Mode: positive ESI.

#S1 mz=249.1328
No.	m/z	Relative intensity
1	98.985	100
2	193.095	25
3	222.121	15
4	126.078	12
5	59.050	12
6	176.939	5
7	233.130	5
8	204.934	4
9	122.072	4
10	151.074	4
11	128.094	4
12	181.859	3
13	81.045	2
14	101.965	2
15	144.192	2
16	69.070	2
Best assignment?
Neutral losses: HCN to 222.121. Small ions: 59.050 C3H7O+. RT = 353 s

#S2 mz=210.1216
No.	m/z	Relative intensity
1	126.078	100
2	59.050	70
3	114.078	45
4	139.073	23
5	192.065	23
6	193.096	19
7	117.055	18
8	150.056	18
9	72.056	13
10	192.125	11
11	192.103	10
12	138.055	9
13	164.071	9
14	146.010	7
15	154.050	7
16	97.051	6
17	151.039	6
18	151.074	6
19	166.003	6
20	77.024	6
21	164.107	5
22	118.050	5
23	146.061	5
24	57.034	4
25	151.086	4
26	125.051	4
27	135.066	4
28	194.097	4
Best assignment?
Likely formula C6H11N9 ([M+H]+, ion C6H12N9+). This scan alone may not settle the call. Estimated probability 0.86. RT = 354 s

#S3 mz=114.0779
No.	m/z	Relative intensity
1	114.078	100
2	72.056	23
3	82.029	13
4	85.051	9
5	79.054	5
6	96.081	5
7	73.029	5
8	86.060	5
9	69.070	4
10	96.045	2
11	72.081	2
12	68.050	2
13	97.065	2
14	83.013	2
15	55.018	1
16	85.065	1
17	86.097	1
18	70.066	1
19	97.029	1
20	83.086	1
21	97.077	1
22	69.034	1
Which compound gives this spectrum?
Likely formula C3H7N5 ([M+H]+, ion C3H8N5+). RT = 355 s

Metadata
Acquired on: Q Exactive
Preparation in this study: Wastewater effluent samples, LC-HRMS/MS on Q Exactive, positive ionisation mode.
Study design: Swiss wastewater treatment plant effluent samples were measured by LC-HRMS/MS for retrospective non-target analysis in regulatory water monitoring. Samples come from many plants collected in two different weeks.
Run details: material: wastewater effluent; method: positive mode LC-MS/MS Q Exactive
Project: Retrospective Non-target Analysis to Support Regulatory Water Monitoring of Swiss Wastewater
Tags: wastewater, wastewater effluent
MassIVE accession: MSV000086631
